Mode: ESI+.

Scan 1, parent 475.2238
86.0951 9
116.0732 6 C5H10NO2+
147.0731 8
171.0790 17 C7H11N2O3+
173.0952 6 C7H13N2O3+
197.1251 6 C5H17N4O4+
199.1793 7
219.0818 12
227.1047 6 C10H15N2O4+
229.1564 100 C11H21N2O3+
230.1575 14
247.1285 7
279.1610 5
439.2541 7
472.3223 6
473.2495 11
473.3076 13
475.2257 28 precursor
Annotation?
Ion C20H35N4O7S+, likely [M+H]+ of C20H34N4O7S; structure open. A better scan would help confirm this. Confidence 0.92. RT 2.9 min.
Chance of each structure for C20H34N4O7S [M+H]+: CCC(C)C(NC(=O)C1CCCN1C(=O)C(CCSC)NC(=O)C(N)CC(=O)O)C(=O)O (in silico), p=0.08 | CSCCC(NC(=O)C(N)CC(=O)O)C(=O)N1CCCC1C(=O)NC(CC(C)C)C(=O)O (in silico), p=0.03 | none of these, p=0.89

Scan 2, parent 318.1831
84.0813 21 C5H10N+
86.0973 73 C5H12N+
116.0677 16
129.0705 15 C10H9+ (C7H15N3O3 lost)
141.0569 17 C7H9O3+ (C10H15N3 lost)
157.1328 19
159.0949 30
185.1286 16 C9H17N2O2+ (C8H7NO lost)
186.0968 16
188.0730 34 C11H10NO2+ (C6H14N2O lost)
189.1033 15 C11H13N2O+ (C6H11NO2 lost)
205.1010 18
263.1580 15
279.1272 15
299.1545 19
316.1608 16
316.2126 18
318.1820 100 precursor
Which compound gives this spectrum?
[M+H]+ of C17H23N3O3; a weak lead is Leu-Trp, CC(C)CC(N)C(=O)NC(Cc1c[nH]c2ccccc12)C(=O)O or something close to it. Confidence 0.58. RT 2.9 min.
Chance of each structure for C17H23N3O3 [M+H]+: H-ile-trp-oh, CCC(C)C(N)C(=O)NC(Cc1c[nH]c2ccccc12)C(=O)O, p=0.15 | Leu-Trp, CC(C)CC(N)C(=O)NC(Cc1c[nH]c2ccccc12)C(=O)O, p=0.07 | none of these, p=0.78

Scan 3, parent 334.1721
86.0968 49 C5H12N+
116.0698 17 C5H10NO2+
120.0807 54 C8H10N+
136.0655 15
165.1041 15
169.1007 15 C13H13+ (C2H15NO5S lost)
193.0858 16
204.1190 15
222.1463 14
223.1134 17
240.1572 30
265.1499 15 C12H25O4S+ (C3H3NO lost)
288.1655 34 C14H26NO3S+ (CH2O2 lost)
297.1715 17
316.1948 17
332.1659 21
332.1941 39
334.1736 100 precursor
What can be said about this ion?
Ion C15H28NO5S+, likely [M+H]+ of C15H27NO5S; structure open. Class: Carboxylic acids and derivatives. A better scan would help confirm this. Confidence 0.84. RT 2.9 min.
Chance of each structure for C15H27NO5S [M+H]+: CSCCC(NC(=O)CCCCCCCCC(=O)O)C(=O)O (in silico), p=0.13 | none of these, p=0.87

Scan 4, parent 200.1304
85.0655 8 C5H9O+ (C5H9NO2 lost)
88.0935 2
91.0514 2
116.0722 70 C5H10NO2+ (C5H8O lost)
154.1258 15
156.0411 2
159.0585 2
176.0099 3
182.1182 5 C10H16NO2+ (H2O lost)
188.0774 2
200.1302 100 precursor
Annotation?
Ion C10H18NO3+, likely [M+H]+ of C10H17NO3; structure open. A better scan would help confirm this. Confidence 0.85. RT 2.9 min.

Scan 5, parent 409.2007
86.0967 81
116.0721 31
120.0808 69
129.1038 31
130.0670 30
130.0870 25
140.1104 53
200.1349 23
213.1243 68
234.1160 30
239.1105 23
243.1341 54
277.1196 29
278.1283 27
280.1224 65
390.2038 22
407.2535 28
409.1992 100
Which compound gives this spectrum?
By mass alone: 116.0721 C5H10NO2+, 86.0967 C5H12N+. No confident formula. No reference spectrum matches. RT 3.0 min.

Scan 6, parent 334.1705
86.0956 19 C5H12N+
110.0755 10
120.0808 9 C8H10N+
121.0849 8
129.1039 9
143.1183 8
159.1142 8
170.0619 8 C11H8NO+ (C4H20O4S lost)
171.1155 10
184.1405 11
240.1593 14 C13H22NO3+ (C2H6O2S lost)
282.1578 9
288.1627 12 C14H26NO3S+ (CH2O2 lost)
315.1389 11
316.1628 9 C15H26NO4S+ (H2O lost)
332.1311 10
332.1643 9
334.1688 100 precursor
What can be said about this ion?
Ion C15H28NO5S+, likely [M+H]+ of C15H27NO5S; structure open. Class: Carboxylic acids and derivatives. A better scan would help confirm this. Confidence 0.85. RT 3.0 min.
Chance of each structure for C15H27NO5S [M+H]+: CSCCC(NC(=O)CCCCCCCCC(=O)O)C(=O)O (in silico), p=0.13 | none of these, p=0.87

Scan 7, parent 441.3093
86.0970 11 C5H12N+
116.0715 31 C5H10NO2+
129.1042 8 C6H13N2O+
157.1003 7 C7H13N2O2+
183.1526 7 C10H19N2O+
185.1672 12 C10H21N2O+
195.1513 17 C11H19N2O+
211.1493 13 C16H19+
213.1624 9 C11H21N2O2+
215.1416 9 C10H19N2O3+
229.1579 25
298.2544 13
324.2317 9 C17H30N3O3+ (C5H11NO2 lost)
326.2471 23 C17H32N3O3+ (C5H9NO2 lost)
327.2511 6
439.2530 10
439.2896 19
441.3090 100 precursor
What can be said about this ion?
Ion C22H41N4O5+, likely [M+H]+ of C22H40N4O5; structure open. Confidence 0.90. RT 3.0 min.

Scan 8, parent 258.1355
84.0819 10 C5H10N+ (C7H10O5 lost)
86.0970 12 C5H12N+ (C7H8O5 lost)
120.0846 11
144.0856 10
152.0764 11
152.1099 19 C9H14NO+ (C3H6O4 lost)
163.1267 11
166.1256 10 C10H16NO+ (C2H4O4 lost)
171.8952 10
180.0697 10
193.1376 22
194.1211 63 C11H16NO2+ (CH2O2 + H2O lost)
212.1309 33 C11H18NO3+ (CH2O2 lost)
222.1196 13
240.1267 14 C12H18NO4+ (H2O lost)
246.1664 13
251.1467 10
258.1357 100 precursor
Annotation?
Tentative composition C12H20NO5+. Confidence 0.82. RT 3.0 min.

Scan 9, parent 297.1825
86.0972 11 C5H12N+
102.0540 8 C4H8NO2+ (C11H17NO2 lost)
116.0724 7 C5H10NO2+ (C10H15NO2 lost)
119.0853 6 C9H11+ (C6H14N2O4 lost)
120.0812 20 C8H10N+ (C7H15NO4 lost)
154.1250 52 C9H16NO+ (C6H9NO3 lost)
155.1269 9
182.1199 100 C10H16NO2+ (C5H9NO2 lost)
183.1245 12
184.1244 6
188.0768 7
192.1019 6 C11H14NO2+ (C4H11NO2 lost)
234.1246 11
236.1664 6 C14H22NO2+ (CH3NO2 lost)
252.1490 9
295.1227 8
295.1667 11
297.1822 21 precursor
What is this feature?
Tentative composition C15H25N2O4+. Confidence 0.59. RT 3.0 min.

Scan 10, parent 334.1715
86.0956 22 C5H12N+
87.1012 10
93.0702 10 C7H9+
120.0808 29 C8H10N+
129.1017 13
132.1050 11
136.0771 17 C8H10NO+ (C7H18O4S lost)
144.0882 10
147.1193 14 C11H15+ (C4H13NO5S lost)
160.1332 8 C8H18NO2+ (C7H10O3S lost)
201.1215 10
219.1451 9 C11H23O2S+ (C4H5NO3 lost)
224.1160 12
288.1692 13
315.1720 11
316.1603 18 C15H26NO4S+ (H2O lost)
332.1798 14
334.1689 100 precursor
Best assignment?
Ion C15H28NO5S+, likely [M+H]+ of C15H27NO5S; structure open. Class: Carboxylic acids and derivatives. A better scan would help confirm this. Confidence 0.87. RT 3.0 min.
Chance of each structure for C15H27NO5S [M+H]+: CSCCC(NC(=O)CCCCCCCCC(=O)O)C(=O)O (in silico), p=0.13 | none of these, p=0.87

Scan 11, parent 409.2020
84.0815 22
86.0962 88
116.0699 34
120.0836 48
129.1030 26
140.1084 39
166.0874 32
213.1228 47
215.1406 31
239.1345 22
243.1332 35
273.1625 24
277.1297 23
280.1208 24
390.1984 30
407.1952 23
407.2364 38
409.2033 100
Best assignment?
By mass alone: 116.0699 C5H10NO2+, 86.0962 C5H12N+, 84.0815 C5H10N+. No confident formula. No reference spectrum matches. RT 3.0 min.

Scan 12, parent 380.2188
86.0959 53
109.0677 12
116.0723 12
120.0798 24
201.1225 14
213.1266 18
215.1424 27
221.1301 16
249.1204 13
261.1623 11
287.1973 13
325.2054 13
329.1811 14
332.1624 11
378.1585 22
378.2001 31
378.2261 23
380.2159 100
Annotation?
By mass alone: 116.0723 C5H10NO2+, 86.0959 C5H12N+. No confident formula. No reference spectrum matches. RT 3.0 min.

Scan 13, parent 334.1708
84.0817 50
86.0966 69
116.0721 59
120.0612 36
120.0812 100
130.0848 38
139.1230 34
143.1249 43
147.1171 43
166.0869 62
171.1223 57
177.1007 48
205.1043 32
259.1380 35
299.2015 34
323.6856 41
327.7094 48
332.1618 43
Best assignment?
Losses from the precursor: C2H5NO2 to 259.1380. By mass alone: 116.0721 C5H10NO2+, 86.0966 C5H12N+, 84.0817 C5H10N+. Formula candidates: C15H28NO5S+ 0.18. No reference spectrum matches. RT 3.0 min.

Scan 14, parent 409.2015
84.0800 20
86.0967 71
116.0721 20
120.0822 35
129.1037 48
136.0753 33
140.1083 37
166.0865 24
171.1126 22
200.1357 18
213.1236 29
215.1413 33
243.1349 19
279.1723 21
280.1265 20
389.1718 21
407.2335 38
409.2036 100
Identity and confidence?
By mass alone: 116.0721 C5H10NO2+, 86.0967 C5H12N+, 84.0800 C5H10N+. No confident formula. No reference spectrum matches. RT 3.1 min.

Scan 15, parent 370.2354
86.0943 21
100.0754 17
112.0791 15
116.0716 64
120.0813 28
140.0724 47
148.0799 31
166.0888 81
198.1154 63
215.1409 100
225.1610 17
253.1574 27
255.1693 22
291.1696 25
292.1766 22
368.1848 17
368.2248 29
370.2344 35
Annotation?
Formula candidates: C18H32N3O5+ 0.73. Top candidate: [M+H]+ of C18H31N3O5. If C18H32N3O5+: main product ions: 291.1696 C16H23N2O3+, 255.1693 C13H23N2O3+, 253.1574 C13H21N2O3+, 225.1610 C12H21N2O2+, 215.1409 C10H19N2O3+, 198.1154 C10H16NO3+, 166.0888 C9H12NO2+, 140.0724 C7H10NO2+, 120.0813 C8H10N+, 116.0716 C5H10NO2+, 100.0754 C5H10NO+. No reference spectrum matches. RT 3.1 min.

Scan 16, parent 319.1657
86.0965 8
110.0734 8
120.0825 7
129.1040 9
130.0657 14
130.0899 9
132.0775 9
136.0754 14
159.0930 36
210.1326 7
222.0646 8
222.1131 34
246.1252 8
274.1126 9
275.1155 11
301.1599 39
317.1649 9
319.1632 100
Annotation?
By mass alone: 86.0965 C5H12N+. Formula candidates: C17H23N2O4+ 0.22. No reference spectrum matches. RT 3.1 min.

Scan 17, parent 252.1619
84.0808 6 C5H10N+ (C9H12O3 lost)
86.0949 6
120.0801 6 C8H10N+ (C6H12O3 lost)
124.0799 7
129.1044 5
137.0629 6
138.1319 4
148.0805 8
149.0853 11
178.1259 4 C11H16NO+ (C3H6O2 lost)
192.1413 5 C12H18NO+ (C2H4O2 lost)
206.1561 93 C13H20NO+ (CH2O2 lost)
207.1628 7
224.8049 5
225.0786 6
234.1526 24 C14H20NO2+ (H2O lost)
235.1527 6
252.1627 100 precursor
Identity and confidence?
Ion C14H22NO3+, likely [M+H]+ of C14H21NO3; structure open. Confidence 0.82. RT 3.1 min.

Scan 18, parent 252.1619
86.0961 6 C5H12N+ (C9H10O3 lost)
115.0890 3
117.0529 4
125.0953 7 C8H13O+ (C6H9NO2 lost)
129.1045 4
139.0251 3
141.1012 5
194.0901 5
206.0655 6
206.1577 38 C13H20NO+ (CH2O2 lost)
207.1599 5
233.1155 4
233.1646 3
234.1494 29 C14H20NO2+ (H2O lost)
235.1348 5 C14H19O3+ (NH3 lost)
235.1549 5
245.1124 4
252.1610 100 precursor
What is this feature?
Ion C14H22NO3+, likely [M+H]+ of C14H21NO3; structure open. Confidence 0.71. RT 3.1 min.

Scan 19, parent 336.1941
84.0803 14 C5H10N+
86.0955 45 C5H12N+
87.0996 17
97.0687 11
110.0738 31
116.0720 29 C5H10NO2+
120.0809 76 C8H10N+
125.0636 15
134.0435 11
143.1195 100 C7H15N2O+ (C10H11NO3 lost)
149.0961 12 C10H13O+ (C7H13N3O3 lost)
166.0879 42 C9H12NO2+ (C8H14N2O2 lost)
171.1139 25 C8H15N2O2+ (C9H11NO2 lost)
199.1127 14 C14H15O+ (C3H11N3O3 lost)
208.0606 46 C10H10NO4+ (C7H16N2 lost)
226.0741 12
279.1859 14
334.1728 66
Best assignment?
Ion C17H26N3O4+, likely [M+H]+ of C17H25N3O4; structure open. Confidence 0.83. RT 3.1 min.
Chance of each structure for C17H25N3O4 [M+H]+: Gly-Leu-Phe, CC(C)CC(NC(=O)CN)C(=O)NC(Cc1ccccc1)C(=O)O, p=0.23 | Leu-Gly-Phe, CC(C)CC(N)C(=O)NCC(=O)NC(Cc1ccccc1)C(=O)O, p=0.14 | none of these, p=0.63

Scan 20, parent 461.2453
84.0805 6 C5H10N+
86.0964 9 C5H12N+
116.0705 13 C5H10NO2+
120.0820 16 C8H10N+
129.1059 6
132.1040 6 C6H14NO2+
136.0765 7 C8H10NO+
157.0983 18 C7H13N2O2+
197.1312 8 C10H17N2O2+
201.1269 8
205.1013 19
215.1391 8 C10H19N2O3+
229.1564 100 C11H21N2O3+
230.1593 8
263.1406 7 C14H19N2O3+ (C6H18N2O3S lost)
346.1817 6
459.2686 25
461.2462 36 precursor
Best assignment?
Ion C20H37N4O6S+, likely [M+H]+ of C20H36N4O6S; structure open. Class: Carboxylic acids and derivatives. Confidence 0.89. RT 3.1 min.
Chance of each structure for C20H36N4O6S [M+H]+: CCC(C)C(NC(=O)C1CCCN1C(=O)C(CCSC)NC(=O)C(N)C(C)O)C(=O)O (in silico), p=0.08 | CSCCC(NC(=O)C(N)C(C)O)C(=O)N1CCCC1C(=O)NC(CC(C)C)C(=O)O (in silico), p=0.03 | none of these, p=0.89

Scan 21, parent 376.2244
84.0448 20 C4H6NO+
86.0966 53 C5H12N+
114.0561 24 C5H8NO2+
116.0734 27 C5H10NO2+
120.0818 36 C8H10N+
129.1017 43 C6H13N2O+
147.1130 18 C6H15N2O2+
151.1122 22 C10H15O+
185.1657 32 C10H21N2O+ (C10H9NO3 lost)
205.0975 17 C11H13N2O2+ (C9H17NO2 lost)
213.1609 68 C11H21N2O2+ (C9H9NO2 lost)
217.1375 28 C13H17N2O+ (C7H13NO3 lost)
229.1577 62 C11H21N2O3+ (C9H9NO lost)
245.1347 19 C19H17+ (CH13N3O4 lost)
263.1436 24
359.2075 16
374.1845 43
376.2265 100 precursor
Best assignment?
Ion C20H30N3O4+, likely [M+H]+ of C20H29N3O4; structure open. A better scan would help confirm this. Confidence 0.74. RT 3.1 min.
Chance of each structure for C20H29N3O4 [M+H]+: Ile-Phe-Pro, CCC(C)C(N)C(=O)NC(Cc1ccccc1)C(=O)N1CCCC1C(=O)O, p=0.10 | Leu-Phe-Pro, CC(C)CC(N)C(=O)NC(Cc1ccccc1)C(=O)N1CCCC1C(=O)O, p=0.10 | Phe-Leu-Pro, CC(C)CC(NC(=O)C(N)Cc1ccccc1)C(=O)N1CCCC1C(=O)O, p=0.07 | Phe-Ile-Pro, CCC(C)C(NC(=O)C(N)Cc1ccccc1)C(=O)N1CCCC1C(=O)O, p=0.06 | Phe-Pro-Ile, CCC(C)C(NC(=O)C1CCCN1C(=O)C(N)Cc1ccccc1)C(=O)O, p=0.05 | none of these, p=0.62

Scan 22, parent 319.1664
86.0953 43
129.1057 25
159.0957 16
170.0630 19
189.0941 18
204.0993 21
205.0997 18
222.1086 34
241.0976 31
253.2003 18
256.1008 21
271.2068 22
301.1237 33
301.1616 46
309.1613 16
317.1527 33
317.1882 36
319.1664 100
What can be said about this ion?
Tentative composition C17H23N2O4+. A better scan would help confirm this. RT 3.1 min.

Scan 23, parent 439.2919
84.0802 12 C5H10N+
86.0958 34 C5H12N+
110.0711 13 C5H8N3+
116.0705 22 C5H10NO2+
120.0816 21 C8H10N+
129.1055 13
147.1168 12 C11H15+
167.0850 12 C13H11+
183.1510 20 C10H19N2O+
211.1466 34 C11H19N2O2+
213.1232 12
215.1402 22 C10H19N2O3+
229.1564 54 C11H21N2O3+
239.0840 31 C14H11N2O2+
324.2307 22 C17H30N3O3+ (C5H9NO2 lost)
326.2083 22 C16H28N3O4+ (C6H11NO lost)
437.2594 20
439.2935 100 precursor
Best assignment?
Ion C22H39N4O5+, likely [M+H]+ of C22H38N4O5; structure open. Class: Polypeptides. A better scan would help confirm this. Confidence 0.92. RT 3.1 min.
Chance of each structure for C22H38N4O5 [M+H]+: CCC(C)C(N)C(=O)N1CCCC1C(=O)NC(CC(C)C)C(=O)N1CCCC1C(=O)O (in silico), p=0.06 | CC(C)CC(N)C(=O)N1CCCC1C(=O)NC(CC(C)C)C(=O)N1CCCC1C(=O)O (in silico), p=0.06 | CCC(C)C(NC(=O)C1CCCN1C(=O)C(N)CC(C)C)C(=O)N1CCCC1C(=O)O (in silico), p=0.04 | none of these, p=0.84

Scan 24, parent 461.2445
86.0969 16 C5H12N+
116.0726 8 C5H10NO2+
120.0800 6 C8H10N+
136.0756 4 C8H10NO+
157.0992 21 C7H13N2O2+
205.1039 12
229.1236 7 C15H17O2+
229.1575 100 C11H21N2O3+
230.1588 10
231.1729 4 C11H23N2O3+
233.1015 5
244.1338 5
263.1398 4
360.1942 5
458.3047 4
459.2465 7
459.2851 6
461.2428 35 precursor
What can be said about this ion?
Ion C20H37N4O6S+, likely [M+H]+ of C20H36N4O6S; structure open. Class: Carboxylic acids and derivatives. Confidence 0.89. RT 3.1 min.
Chance of each structure for C20H36N4O6S [M+H]+: CCC(C)C(NC(=O)C1CCCN1C(=O)C(CCSC)NC(=O)C(N)C(C)O)C(=O)O (in silico), p=0.08 | CSCCC(NC(=O)C(N)C(C)O)C(=O)N1CCCC1C(=O)NC(CC(C)C)C(=O)O (in silico), p=0.03 | none of these, p=0.89

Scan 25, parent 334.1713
81.0703 8 C6H9+
84.0802 8 C5H10N+
85.0619 11
86.0946 27
116.0715 15 C5H10NO2+
120.0829 26 C8H10N+
126.0935 10 C7H12NO+
132.1045 7 C6H14NO2+
143.1202 23
166.0860 32 C9H12NO2+ (C6H16O3S lost)
171.1152 17
185.1212 8
187.1461 9
217.1085 8
253.1524 8
288.1645 15 C14H26NO3S+ (CH2O2 lost)
314.1977 13
334.1707 100 precursor
What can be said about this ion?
Ion C15H28NO5S+, likely [M+H]+ of C15H27NO5S; structure open. Class: Carboxylic acids and derivatives. A better scan would help confirm this. Confidence 0.82. RT 3.1 min.
Chance of each structure for C15H27NO5S [M+H]+: CSCCC(NC(=O)CCCCCCCCC(=O)O)C(=O)O (in silico), p=0.13 | none of these, p=0.87

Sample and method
Sample origin: Mus musculus
MS platform: maXis
Preparation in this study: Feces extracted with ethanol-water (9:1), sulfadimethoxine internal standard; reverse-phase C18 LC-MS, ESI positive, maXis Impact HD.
Antibiotics: none
Strain: C57Bl/6
Material: feces
Treatment: high-fat diet
Time: 11 months
Extract: ethanol-water (9:1)
Method: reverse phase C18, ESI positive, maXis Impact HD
Genotype: Cd8a knockout
Health: NASH, HCC, CD8KO
Project: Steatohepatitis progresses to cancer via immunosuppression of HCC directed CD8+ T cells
